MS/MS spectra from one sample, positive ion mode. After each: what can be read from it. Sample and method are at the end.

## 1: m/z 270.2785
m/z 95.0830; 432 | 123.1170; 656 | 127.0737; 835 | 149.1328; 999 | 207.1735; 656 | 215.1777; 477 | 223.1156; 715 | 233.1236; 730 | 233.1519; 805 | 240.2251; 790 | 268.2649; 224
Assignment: Not annotated. Eluted at 582 s.

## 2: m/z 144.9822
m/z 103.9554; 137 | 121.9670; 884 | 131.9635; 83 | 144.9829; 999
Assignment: Tentative composition C5H2N2NaS+. A better scan would help confirm this. Much of the strong signal is not assigned to this ion. Eluted at 585 s.

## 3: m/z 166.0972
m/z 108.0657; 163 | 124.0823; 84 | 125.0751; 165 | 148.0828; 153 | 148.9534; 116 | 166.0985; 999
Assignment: Tentative composition C8H12N3O+. A better scan would help confirm this. Eluted at 596 s.

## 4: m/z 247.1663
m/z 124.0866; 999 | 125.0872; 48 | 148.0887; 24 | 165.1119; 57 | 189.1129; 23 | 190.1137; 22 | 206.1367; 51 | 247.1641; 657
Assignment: The ion is C12H19N6+. A better scan would help confirm this. Eluted at 597 s.
Peak assignments: m/z 124.0866 C6H10N3+ | m/z 165.1119 C8H13N4+ (C4H6N2 lost) | m/z 247.1641 C12H19N6+ (precursor)

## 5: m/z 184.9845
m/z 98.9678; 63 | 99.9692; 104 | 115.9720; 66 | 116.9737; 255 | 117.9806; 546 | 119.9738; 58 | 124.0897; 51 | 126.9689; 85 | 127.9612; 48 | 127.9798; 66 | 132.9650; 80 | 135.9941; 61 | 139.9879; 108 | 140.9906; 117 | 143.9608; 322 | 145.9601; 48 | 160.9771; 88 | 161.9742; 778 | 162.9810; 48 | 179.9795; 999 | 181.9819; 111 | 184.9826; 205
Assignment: Reads as inorganic or metal-containing ion. Eluted at 597 s.

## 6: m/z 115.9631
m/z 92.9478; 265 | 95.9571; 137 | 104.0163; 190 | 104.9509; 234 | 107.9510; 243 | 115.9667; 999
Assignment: Reads as inorganic or metal-containing ion. A better scan would help confirm this. Eluted at 598 s.

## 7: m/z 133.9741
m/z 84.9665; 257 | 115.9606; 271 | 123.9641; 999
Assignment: Reads as inorganic or metal-containing ion. Eluted at 598 s.

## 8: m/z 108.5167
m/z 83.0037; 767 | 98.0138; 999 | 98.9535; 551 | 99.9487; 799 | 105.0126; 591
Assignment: Reads as inorganic or metal-containing ion. A better scan would help confirm this. Eluted at 600 s.

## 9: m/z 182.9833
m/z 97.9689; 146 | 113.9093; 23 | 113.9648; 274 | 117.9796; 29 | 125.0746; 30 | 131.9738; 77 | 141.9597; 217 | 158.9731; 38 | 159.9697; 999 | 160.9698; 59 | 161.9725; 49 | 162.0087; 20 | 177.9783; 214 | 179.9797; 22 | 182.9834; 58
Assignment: Reads as inorganic or metal-containing ion. Eluted at 600 s.

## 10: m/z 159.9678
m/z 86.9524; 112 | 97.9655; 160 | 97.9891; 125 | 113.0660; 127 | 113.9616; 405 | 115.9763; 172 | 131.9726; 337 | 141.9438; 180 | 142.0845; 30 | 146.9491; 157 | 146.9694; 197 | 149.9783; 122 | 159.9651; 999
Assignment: Reads as inorganic or metal-containing ion. A better scan would help confirm this. Eluted at 600 s.

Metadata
Mass spectrometer: maXis
Preparation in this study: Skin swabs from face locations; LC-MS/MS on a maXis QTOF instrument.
Run type: pooled QC
Dataset: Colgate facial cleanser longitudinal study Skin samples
Tags: Facial cleanser, skin, temporal
